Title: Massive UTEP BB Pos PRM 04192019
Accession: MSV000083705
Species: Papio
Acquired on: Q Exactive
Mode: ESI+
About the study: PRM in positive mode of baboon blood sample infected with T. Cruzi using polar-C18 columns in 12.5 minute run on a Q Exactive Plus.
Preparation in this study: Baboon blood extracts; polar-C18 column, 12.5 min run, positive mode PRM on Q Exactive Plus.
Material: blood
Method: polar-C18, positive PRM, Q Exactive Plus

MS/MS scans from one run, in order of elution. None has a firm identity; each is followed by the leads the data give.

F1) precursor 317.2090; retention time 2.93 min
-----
60.0815, 21 C3H10N+
67.0548, 14 C5H7+
70.0657, 84 C4H8N+
81.9508, 16
83.0608, 14 C4H7N2+
84.0811, 100 C5H10N+
84.9602, 16
86.0967, 29 C5H12N+
91.0546, 72 C7H7+
92.8734, 14
95.0604, 22 C5H7N2+
104.1073, 76 C5H14NO+
124.9988, 18 C4HN2O3+
158.0963, 18 C11H12N+
184.0738, 24
215.0570, 14
-----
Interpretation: Ion formula probably C15H29N2O5+. This scan alone may not settle the call.
Chance of each structure for C15H28N2O5 [M+H]+: 25% 9-[[(5S)-5-amino-5-carboxypentyl]amino]-9-oxononanoic acid, NC(CCCCNC(=O)CCCCCCCC(=O)O)C(=O)O; 6% 9-[[(1S)-5-amino-1-carboxypentyl]amino]-9-oxononanoic acid, NCCCCC(NC(=O)CCCCCCCC(=O)O)C(=O)O (in silico); 69% something else

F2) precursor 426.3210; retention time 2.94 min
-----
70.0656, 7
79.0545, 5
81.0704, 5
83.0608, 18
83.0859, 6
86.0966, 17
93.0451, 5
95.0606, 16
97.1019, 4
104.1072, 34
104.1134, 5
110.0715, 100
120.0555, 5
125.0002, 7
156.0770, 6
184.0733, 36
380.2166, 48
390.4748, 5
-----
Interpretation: Low-mass fragments fit 104.1072 C5H14NO+, 95.0606 C5H7N2+, 86.0966 C5H12N+, 83.0859 C6H11+, 83.0608 C4H7N2+, 70.0656 C4H8N+. Often a marker: 104.1072 (choline); isomers are possible.

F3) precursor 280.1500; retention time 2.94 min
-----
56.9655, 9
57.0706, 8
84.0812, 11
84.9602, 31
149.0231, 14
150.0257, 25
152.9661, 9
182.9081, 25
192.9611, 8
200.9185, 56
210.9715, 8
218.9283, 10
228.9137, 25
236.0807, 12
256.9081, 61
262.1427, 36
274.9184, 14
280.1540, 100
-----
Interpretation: Reads as inorganic or metal-containing ion. This scan alone may not settle the call.
